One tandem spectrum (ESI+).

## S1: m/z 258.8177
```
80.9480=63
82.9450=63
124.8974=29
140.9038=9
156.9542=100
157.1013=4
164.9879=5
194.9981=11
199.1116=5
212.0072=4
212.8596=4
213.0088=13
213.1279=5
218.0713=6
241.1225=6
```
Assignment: Reads as inorganic or metal-containing ion. (p = 0.80). Elutes at 47 s.

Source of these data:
Source given for the study: environmental samples
Mass spectrometer: Q Exactive
Preparation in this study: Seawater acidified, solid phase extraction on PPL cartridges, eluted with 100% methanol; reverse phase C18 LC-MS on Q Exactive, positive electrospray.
Extract: solid phase extraction (PPL), methanol
Method: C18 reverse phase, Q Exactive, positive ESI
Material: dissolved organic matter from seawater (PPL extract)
Study: Lab ETNP 2017 and 2018
